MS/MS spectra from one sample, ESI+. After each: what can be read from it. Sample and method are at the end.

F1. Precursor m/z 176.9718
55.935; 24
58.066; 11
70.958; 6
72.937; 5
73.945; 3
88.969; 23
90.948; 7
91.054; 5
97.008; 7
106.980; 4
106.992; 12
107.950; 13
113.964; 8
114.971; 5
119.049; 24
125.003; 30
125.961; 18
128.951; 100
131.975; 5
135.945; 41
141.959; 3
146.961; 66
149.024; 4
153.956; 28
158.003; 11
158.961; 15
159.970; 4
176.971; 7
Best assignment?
Likely inorganic or metal-containing ion. (p = 0.80). RT 5 s.

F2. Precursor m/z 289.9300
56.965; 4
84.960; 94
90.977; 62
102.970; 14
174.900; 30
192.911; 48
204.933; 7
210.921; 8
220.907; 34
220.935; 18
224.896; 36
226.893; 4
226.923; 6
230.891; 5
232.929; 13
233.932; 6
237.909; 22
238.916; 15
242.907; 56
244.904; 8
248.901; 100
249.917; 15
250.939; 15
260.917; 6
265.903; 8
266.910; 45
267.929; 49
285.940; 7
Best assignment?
Likely inorganic or metal-containing ion. (p = 0.80). RT 18 s.

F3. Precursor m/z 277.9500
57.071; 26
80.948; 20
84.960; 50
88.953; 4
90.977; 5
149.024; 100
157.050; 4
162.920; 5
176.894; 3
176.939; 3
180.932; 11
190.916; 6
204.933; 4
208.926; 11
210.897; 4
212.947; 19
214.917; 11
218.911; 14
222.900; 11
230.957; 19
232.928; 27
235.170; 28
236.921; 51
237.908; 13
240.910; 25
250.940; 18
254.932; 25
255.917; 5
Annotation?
Likely inorganic or metal-containing ion. (p = 0.65). RT 18 s.

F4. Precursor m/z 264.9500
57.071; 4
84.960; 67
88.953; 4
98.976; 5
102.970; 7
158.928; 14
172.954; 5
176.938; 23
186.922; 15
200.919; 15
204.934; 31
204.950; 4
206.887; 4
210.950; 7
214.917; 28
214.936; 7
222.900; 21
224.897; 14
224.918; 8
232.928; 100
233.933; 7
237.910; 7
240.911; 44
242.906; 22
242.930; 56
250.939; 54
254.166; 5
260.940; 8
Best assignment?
Likely inorganic or metal-containing ion. (p = 0.80). RT 19 s.

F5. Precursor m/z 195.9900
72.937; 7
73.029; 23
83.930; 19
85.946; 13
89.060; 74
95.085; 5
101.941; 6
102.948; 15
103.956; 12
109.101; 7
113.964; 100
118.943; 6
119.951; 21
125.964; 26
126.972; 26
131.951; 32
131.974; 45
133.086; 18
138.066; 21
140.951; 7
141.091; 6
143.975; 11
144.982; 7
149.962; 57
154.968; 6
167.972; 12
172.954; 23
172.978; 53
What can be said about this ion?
Likely inorganic or metal-containing ion. (p = 0.80). RT 71 s.

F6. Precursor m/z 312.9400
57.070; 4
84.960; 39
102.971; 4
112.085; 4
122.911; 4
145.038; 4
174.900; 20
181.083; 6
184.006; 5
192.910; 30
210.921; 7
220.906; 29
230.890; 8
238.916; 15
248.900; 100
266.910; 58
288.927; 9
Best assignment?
Likely inorganic or metal-containing ion. (p = 0.80). RT 145 s.

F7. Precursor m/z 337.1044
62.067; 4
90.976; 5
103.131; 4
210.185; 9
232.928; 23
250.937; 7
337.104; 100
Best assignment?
Tentative composition C18H18NaO5+. Another ion of the same compound would help confirm this. RT 176 s.

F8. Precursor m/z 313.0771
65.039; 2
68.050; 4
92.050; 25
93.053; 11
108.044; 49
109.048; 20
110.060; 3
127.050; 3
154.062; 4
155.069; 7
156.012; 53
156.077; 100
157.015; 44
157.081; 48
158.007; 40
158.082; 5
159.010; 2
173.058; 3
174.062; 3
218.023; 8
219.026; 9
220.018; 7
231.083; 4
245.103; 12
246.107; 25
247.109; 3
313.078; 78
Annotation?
Formula candidates: C12H14FN4O3S+ 0.09. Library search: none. RT 186 s.

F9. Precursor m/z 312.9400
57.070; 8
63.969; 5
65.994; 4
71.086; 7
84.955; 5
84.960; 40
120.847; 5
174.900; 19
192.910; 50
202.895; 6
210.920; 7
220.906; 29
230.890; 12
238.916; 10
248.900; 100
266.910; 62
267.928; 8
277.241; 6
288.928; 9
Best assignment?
Likely inorganic or metal-containing ion. (p = 0.80). RT 197 s.

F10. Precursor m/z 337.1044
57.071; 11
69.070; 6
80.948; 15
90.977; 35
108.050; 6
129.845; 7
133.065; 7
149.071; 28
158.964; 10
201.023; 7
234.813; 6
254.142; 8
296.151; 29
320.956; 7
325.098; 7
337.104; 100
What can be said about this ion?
Formula: undetermined. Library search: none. RT 316 s.

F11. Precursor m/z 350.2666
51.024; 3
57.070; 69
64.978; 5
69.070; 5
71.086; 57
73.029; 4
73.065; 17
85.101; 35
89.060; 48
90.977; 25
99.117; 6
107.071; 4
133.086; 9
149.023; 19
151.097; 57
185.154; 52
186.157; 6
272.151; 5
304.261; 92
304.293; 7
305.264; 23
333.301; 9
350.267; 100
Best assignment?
Neutral losses: CH2O2 to 304.261. Formula: undetermined. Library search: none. RT 327 s.

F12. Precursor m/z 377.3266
57.070; 38 "C4H9+"
64.978; 5
71.086; 32 "C5H11+"
73.029; 5 "C3H5O2+"
85.101; 21 "C6H13+"
89.060; 100
90.063; 3
90.977; 6
107.070; 7 "C4H11O3+"
133.086; 43
151.096; 17 "C6H15O4+"
162.998; 2
177.112; 6
184.889; 8
195.123; 44 "C8H19O5+"
196.126; 3
337.104; 2
Identity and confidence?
Tentatively 2-[2-[2-(2-tridecoxyethoxy)ethoxy]ethoxy]ethanol, CCCCCCCCCCCCCOCCOCCOCCOCCO or a related isomer (C21H44O5, [M+H]+). Class: Organooxygen compounds. (p = 0.58). RT 334 s.
Candidates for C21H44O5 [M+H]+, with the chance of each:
2-[2-[2-(2-tridecoxyethoxy)ethoxy]ethoxy]ethanol, CCCCCCCCCCCCCOCCOCCOCCOCCO (0.58)
something else (0.42)

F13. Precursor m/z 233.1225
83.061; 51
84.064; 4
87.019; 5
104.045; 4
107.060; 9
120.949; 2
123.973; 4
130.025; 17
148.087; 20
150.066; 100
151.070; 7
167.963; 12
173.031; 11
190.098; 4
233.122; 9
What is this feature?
Ion C11H14N5O+, likely [M+H]+ of C11H13N5O; structure open. What was isolated is the M+1 isotope of that ion. (p = 0.71). RT 387 s.

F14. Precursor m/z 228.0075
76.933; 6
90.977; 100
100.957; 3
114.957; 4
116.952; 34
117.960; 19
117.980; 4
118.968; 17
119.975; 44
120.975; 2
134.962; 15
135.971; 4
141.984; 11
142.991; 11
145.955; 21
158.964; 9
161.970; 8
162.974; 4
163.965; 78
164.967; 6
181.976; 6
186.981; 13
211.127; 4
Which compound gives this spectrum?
Likely inorganic or metal-containing ion. (p = 0.80). RT 411 s.

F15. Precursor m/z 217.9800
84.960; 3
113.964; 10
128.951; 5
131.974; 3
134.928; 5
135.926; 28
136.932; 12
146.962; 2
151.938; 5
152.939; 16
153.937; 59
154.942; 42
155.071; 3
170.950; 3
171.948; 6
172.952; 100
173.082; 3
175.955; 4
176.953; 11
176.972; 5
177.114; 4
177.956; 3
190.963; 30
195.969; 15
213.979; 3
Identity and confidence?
Likely inorganic or metal-containing ion. (p = 0.80). RT 466 s.

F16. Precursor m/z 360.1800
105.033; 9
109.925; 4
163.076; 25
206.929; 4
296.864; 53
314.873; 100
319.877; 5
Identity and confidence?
Tentative composition C20H26NO5+. Much of the strong signal is not assigned to this ion. RT 480 s.

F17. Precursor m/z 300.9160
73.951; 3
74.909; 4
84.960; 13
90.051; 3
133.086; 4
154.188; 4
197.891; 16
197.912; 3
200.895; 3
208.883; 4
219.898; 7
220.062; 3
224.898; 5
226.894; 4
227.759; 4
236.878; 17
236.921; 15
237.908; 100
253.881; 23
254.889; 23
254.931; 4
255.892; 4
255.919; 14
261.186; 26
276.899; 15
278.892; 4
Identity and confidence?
Likely inorganic or metal-containing ion. (p = 0.80). RT 480 s.

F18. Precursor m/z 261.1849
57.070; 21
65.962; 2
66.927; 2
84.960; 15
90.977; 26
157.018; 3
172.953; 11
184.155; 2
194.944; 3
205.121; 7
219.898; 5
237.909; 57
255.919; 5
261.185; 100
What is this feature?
Tentative composition C17H25O2+. The call may need more than this one scan. RT 494 s.

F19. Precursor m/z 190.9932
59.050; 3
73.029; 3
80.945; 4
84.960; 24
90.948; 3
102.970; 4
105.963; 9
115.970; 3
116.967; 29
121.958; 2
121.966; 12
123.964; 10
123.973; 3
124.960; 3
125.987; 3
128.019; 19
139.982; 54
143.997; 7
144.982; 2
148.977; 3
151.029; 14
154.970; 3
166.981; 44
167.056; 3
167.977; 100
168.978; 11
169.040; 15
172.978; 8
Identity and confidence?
Likely inorganic or metal-containing ion. (p = 0.80). RT 499 s.

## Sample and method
MS platform: Q Exactive
Material: water
Run type: medium control
Dataset: ONR RatStudy
Accession: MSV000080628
